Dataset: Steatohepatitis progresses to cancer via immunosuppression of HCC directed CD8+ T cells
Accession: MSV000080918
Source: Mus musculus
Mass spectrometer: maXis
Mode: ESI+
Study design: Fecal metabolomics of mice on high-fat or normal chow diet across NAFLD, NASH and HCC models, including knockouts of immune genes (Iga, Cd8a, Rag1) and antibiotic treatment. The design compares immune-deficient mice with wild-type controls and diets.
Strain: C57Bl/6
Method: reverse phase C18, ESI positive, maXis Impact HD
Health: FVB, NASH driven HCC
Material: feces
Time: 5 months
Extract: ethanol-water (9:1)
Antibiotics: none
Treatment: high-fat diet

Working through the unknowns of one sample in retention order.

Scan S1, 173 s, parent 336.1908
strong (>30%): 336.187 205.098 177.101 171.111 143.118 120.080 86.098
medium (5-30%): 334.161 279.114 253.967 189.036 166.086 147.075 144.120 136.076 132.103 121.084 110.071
[M+H]+ of C17H25N3O4; a weak lead is Gly-Leu-Phe, CC(C)CC(NC(=O)CN)C(=O)NC(Cc1ccccc1)C(=O)O or something close to it.
Possible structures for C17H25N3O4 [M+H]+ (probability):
  Gly-Leu-Phe, CC(C)CC(NC(=O)CN)C(=O)NC(Cc1ccccc1)C(=O)O, p=0.28
  Gly-Phe-Leu, CC(C)CC(NC(=O)C(Cc1ccccc1)NC(=O)CN)C(=O)O, p=0.05
  Gly-Phe-Ile, CCC(C)C(NC(=O)C(Cc1ccccc1)NC(=O)CN)C(=O)O, p=0.05
  Gly-Ile-Phe, CCC(C)C(NC(=O)CN)C(=O)NC(Cc1ccccc1)C(=O)O, p=0.05
  none of these, p=0.57
Peak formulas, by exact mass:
  m/z 336.187 precursor
  m/z 205.098 C11H13N2O2+ loss of C6H13NO2
  m/z 177.101 C10H13N2O+ loss of C7H13NO3
  m/z 171.111 C8H15N2O2+ loss of C9H11NO2
  m/z 166.086 C9H12NO2+ loss of C8H14N2O2
  m/z 147.075 C5H11N2O3+ loss of C12H15NO
  m/z 143.118 C7H15N2O+ loss of C10H11NO3
  m/z 136.076 C8H10NO+
  m/z 120.080 C8H10N+
  m/z 110.071 C5H8N3+

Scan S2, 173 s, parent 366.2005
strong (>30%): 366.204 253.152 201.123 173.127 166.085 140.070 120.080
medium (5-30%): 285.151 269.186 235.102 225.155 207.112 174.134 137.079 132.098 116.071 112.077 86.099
Likely formula C18H27N3O5 ([M+H]+, ion C18H28N3O5+). Likely class: Polypeptides.
Possible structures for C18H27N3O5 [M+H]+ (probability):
  Ser-Leu-Phe, CC(C)CC(NC(=O)C(N)CO)C(=O)NC(Cc1ccccc1)C(=O)O, p=0.08
  Ser-Ile-Phe, CCC(C)C(NC(=O)C(N)CO)C(=O)NC(Cc1ccccc1)C(=O)O, p=0.05
  none of these, p=0.87
Peak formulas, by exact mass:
  m/z 366.204 precursor
  m/z 269.186 C14H25N2O3+ loss of C4H3NO2
  m/z 253.152 C13H21N2O3+ loss of C5H7NO2
  m/z 207.112 C11H15N2O2+ loss of C7H13NO3
  m/z 201.123 C9H17N2O3+ loss of C9H11NO2
  m/z 173.127 C8H17N2O2+ loss of C10H11NO3
  m/z 166.085 C9H12NO2+
  m/z 140.070 C7H10NO2+
  m/z 137.079 C5H13O4+
  m/z 120.080 C8H10N+
  m/z 116.071 C5H10NO2+

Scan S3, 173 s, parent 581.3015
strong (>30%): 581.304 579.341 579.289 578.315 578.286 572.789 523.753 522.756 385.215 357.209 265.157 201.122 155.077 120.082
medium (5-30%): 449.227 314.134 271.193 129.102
Best ion formula, uncertain: C28H42N6NaO6+. Another ion of the same compound would help confirm this.
Peak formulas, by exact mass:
  m/z 581.304 precursor
  m/z 129.102 C6H13N2O+

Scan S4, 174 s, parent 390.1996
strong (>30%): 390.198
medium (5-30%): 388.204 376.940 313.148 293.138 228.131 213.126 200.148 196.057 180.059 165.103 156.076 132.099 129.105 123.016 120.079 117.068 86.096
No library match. No formula scored well. Low-mass fragments fit 86.096 C5H12N+. Commonly read as 86.096 (leucine or isoleucine immonium), though other structures fit.

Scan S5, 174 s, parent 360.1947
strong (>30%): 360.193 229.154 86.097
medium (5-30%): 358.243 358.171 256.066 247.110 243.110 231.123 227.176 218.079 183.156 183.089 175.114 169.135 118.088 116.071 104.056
Best ion formula, uncertain: C16H30N3O4S+. This scan alone may not settle the call.
Possible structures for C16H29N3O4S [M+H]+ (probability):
  Met-Pro-Ile, CCC(C)C(NC(=O)C1CCCN1C(=O)C(N)CCSC)C(=O)O, p=0.24
  Met-Pro-Leu, CSCCC(N)C(=O)N1CCCC1C(=O)NC(CC(C)C)C(=O)O, p=0.05
  none of these, p=0.71
Peak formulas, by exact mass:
  m/z 360.193 precursor
  m/z 247.110 C10H19N2O3S+ loss of C6H11NO
  m/z 229.154 C11H21N2O3+ loss of C5H9NOS
  m/z 227.176 C12H23N2O2+ loss of C4H7NO2S
  m/z 183.089 C12H11N2+ loss of C4H19NO4S
  m/z 175.114 C9H19OS+ loss of C7H11N3O3
  m/z 116.071 C5H10NO2+
  m/z 86.097 C5H12N+

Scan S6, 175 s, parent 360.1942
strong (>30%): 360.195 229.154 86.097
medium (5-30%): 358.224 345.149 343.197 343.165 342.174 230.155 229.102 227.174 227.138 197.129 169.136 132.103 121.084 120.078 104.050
Best ion formula, uncertain: C16H30N3O4S+.
Possible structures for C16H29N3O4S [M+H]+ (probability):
  Met-Pro-Ile, CCC(C)C(NC(=O)C1CCCN1C(=O)C(N)CCSC)C(=O)O, p=0.38
  Met-Pro-Leu, CSCCC(N)C(=O)N1CCCC1C(=O)NC(CC(C)C)C(=O)O, p=0.05
  CSCCC(N)C(=O)N1CCC(C(=O)NC(C(=O)O)C(C)C)CC1, p=0.03
  none of these, p=0.54
Peak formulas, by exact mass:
  m/z 360.195 precursor
  m/z 343.165 C16H27N2O4S+ loss of NH3
  m/z 229.154 C11H21N2O3+ loss of C5H9NOS
  m/z 229.102 C15H17S+ loss of CH13N3O4
  m/z 227.174 C12H23N2O2+ loss of C4H7NO2S
  m/z 227.138 C11H19N2O3+ loss of C5H11NOS
  m/z 197.129 C10H17N2O2+ loss of C6H13NO2S
  m/z 121.084 C5H13O3+
  m/z 104.050 C7H6N+
  m/z 86.097 C5H12N+

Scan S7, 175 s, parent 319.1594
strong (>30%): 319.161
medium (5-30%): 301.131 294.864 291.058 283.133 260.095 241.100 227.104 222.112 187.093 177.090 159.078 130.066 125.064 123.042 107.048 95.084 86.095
Best ion formula, uncertain: C15H24N2NaO4+. This scan alone may not settle the call.
Peak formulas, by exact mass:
  m/z 319.161 precursor
  m/z 222.112 C12H16NO3+ loss of C3H8NNaO
  m/z 187.093 C7H16NaO4+ loss of C8H8N2
  m/z 177.090 C11H13O2+ loss of C4H11N2NaO2
  m/z 159.078 C9H12NaO+ loss of C6H12N2O3
  m/z 130.066 C9H8N+ loss of C6H16NNaO4
  m/z 107.048 C7H7O+
  m/z 95.084 C7H11+
  m/z 86.095 C5H12N+

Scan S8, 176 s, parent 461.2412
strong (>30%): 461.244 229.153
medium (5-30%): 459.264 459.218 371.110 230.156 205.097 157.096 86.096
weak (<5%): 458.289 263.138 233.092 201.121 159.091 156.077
Likely formula C20H36N4O6S ([M+H]+, ion C20H37N4O6S+). This scan alone may not settle the call.
Peak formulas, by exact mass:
  m/z 461.244 precursor
  m/z 263.138 C14H19N2O3+ loss of C6H18N2O3S
  m/z 229.153 C11H21N2O3+
  m/z 205.097 C11H13N2O2+
  m/z 157.096 C7H13N2O2+
  m/z 86.096 C5H12N+

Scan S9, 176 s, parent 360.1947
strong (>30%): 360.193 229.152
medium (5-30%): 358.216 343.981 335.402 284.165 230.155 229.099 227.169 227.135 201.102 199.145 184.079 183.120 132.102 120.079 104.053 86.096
Likely formula C16H29N3O4S ([M+H]+, ion C16H30N3O4S+).
Possible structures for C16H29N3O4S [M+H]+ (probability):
  Met-Pro-Ile, CCC(C)C(NC(=O)C1CCCN1C(=O)C(N)CCSC)C(=O)O, p=0.38
  Met-Pro-Leu, CSCCC(N)C(=O)N1CCCC1C(=O)NC(CC(C)C)C(=O)O, p=0.09
  none of these, p=0.53
Peak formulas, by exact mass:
  m/z 360.193 precursor
  m/z 284.165 C15H26NO2S+ loss of CH4N2O2
  m/z 229.152 C11H21N2O3+ loss of C5H9NOS
  m/z 229.099 C10H17N2O2S+ loss of C6H13NO2
  m/z 199.145 C15H19+ loss of CH11N3O4S
  m/z 184.079 C9H14NOS+ loss of C7H16N2O3
  m/z 183.120 C11H19S+ loss of C5H11N3O4
  m/z 132.102 C6H14NO2+
  m/z 120.079 C8H10N+
  m/z 104.053 C4H10NS+
  m/z 86.096 C5H12N+

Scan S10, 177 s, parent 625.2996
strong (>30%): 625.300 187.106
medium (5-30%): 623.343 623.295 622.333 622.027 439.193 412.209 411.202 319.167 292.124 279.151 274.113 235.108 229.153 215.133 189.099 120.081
Best ion formula, uncertain: C36H41N4O6+. Another ion of the same compound would help confirm this.
Peak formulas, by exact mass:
  m/z 625.300 precursor
  m/z 439.193 C23H27N4O5+ loss of C13H14O
  m/z 412.209 C24H30NO5+
  m/z 319.167 C22H23O2+
  m/z 235.108 C12H15N2O3+
  m/z 229.153 C11H21N2O3+
  m/z 187.106 C8H15N2O3+
  m/z 120.081 C8H10N+

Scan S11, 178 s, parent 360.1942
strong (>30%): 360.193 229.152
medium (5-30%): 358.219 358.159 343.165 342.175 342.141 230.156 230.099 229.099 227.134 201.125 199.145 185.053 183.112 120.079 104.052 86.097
Likely formula C16H29N3O4S ([M+H]+, ion C16H30N3O4S+).
Possible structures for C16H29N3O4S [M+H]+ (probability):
  Met-Pro-Ile, CCC(C)C(NC(=O)C1CCCN1C(=O)C(N)CCSC)C(=O)O, p=0.38
  Met-Pro-Leu, CSCCC(N)C(=O)N1CCCC1C(=O)NC(CC(C)C)C(=O)O, p=0.09
  none of these, p=0.53
Peak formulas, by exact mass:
  m/z 360.193 precursor
  m/z 343.165 C16H27N2O4S+ loss of NH3
  m/z 230.099 C14H16NS+ loss of C2H14N2O4
  m/z 229.152 C11H21N2O3+ loss of C5H9NOS
  m/z 229.099 C10H17N2O2S+ loss of C6H13NO2
  m/z 201.125 C14H17O+ loss of C2H13N3O3S
  m/z 199.145 C15H19+ loss of CH11N3O4S
  m/z 183.112 C9H15N2O2+ loss of C7H15NO2S
  m/z 120.079 C8H10N+
  m/z 104.052 C4H10NS+
  m/z 86.097 C5H12N+

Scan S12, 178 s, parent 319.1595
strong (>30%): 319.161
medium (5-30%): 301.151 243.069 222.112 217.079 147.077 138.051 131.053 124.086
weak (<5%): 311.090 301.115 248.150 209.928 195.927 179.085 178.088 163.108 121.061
Best ion formula, uncertain: C15H24N2NaO4+. This scan alone may not settle the call.
Peak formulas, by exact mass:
  m/z 319.161 precursor
  m/z 301.151 C15H22N2NaO3+ loss of H2O
  m/z 222.112 C12H16NO3+ loss of C3H8NNaO
  m/z 179.085 C14H11+ loss of CH13N2NaO4
  m/z 138.051 C5H9NNaO2+ loss of C10H15NO2

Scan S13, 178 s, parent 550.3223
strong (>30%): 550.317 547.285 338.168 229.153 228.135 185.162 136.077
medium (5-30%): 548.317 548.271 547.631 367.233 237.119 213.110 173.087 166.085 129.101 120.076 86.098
Best ion formula, uncertain: C27H44N5O7+. This scan alone may not settle the call.
Peak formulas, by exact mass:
  m/z 550.317 precursor
  m/z 229.153 C11H21N2O3+
  m/z 213.110 C11H17O4+
  m/z 166.085 C9H12NO2+
  m/z 129.101 C6H13N2O+
  m/z 120.076 C3H10N3O2+

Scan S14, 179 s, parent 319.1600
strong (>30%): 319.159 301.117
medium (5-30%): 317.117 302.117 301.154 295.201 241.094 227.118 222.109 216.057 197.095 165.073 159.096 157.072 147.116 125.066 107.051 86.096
Best ion formula, uncertain: C15H24N2NaO4+. This scan alone may not settle the call.

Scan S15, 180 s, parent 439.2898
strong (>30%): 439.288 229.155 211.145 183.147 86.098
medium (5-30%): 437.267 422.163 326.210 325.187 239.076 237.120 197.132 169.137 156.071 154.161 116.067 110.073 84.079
Likely formula C22H38N4O5 ([M+H]+, ion C22H39N4O5+). Likely class: Polypeptides. This scan alone may not settle the call.
Possible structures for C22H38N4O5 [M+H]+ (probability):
  CCC(C)C(N)C(=O)N1CCCC1C(=O)NC(CC(C)C)C(=O)N1CCCC1C(=O)O (in silico), p=0.06
  CC(C)CC(N)C(=O)N1CCCC1C(=O)NC(CC(C)C)C(=O)N1CCCC1C(=O)O (in silico), p=0.06
  CCC(C)C(NC(=O)C1CCCN1C(=O)C(N)CC(C)C)C(=O)N1CCCC1C(=O)O (in silico), p=0.04
  none of these, p=0.84
Peak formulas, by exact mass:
  m/z 439.288 precursor
  m/z 326.210 C21H28NO2+ loss of CH11N3O3
  m/z 239.076 C9H11N4O4+
  m/z 237.120 C12H17N2O3+
  m/z 229.155 C11H21N2O3+
  m/z 211.145 C11H19N2O2+
  m/z 197.132 C15H17+
  m/z 183.147 C10H19N2O+
  m/z 84.079 C5H10N+
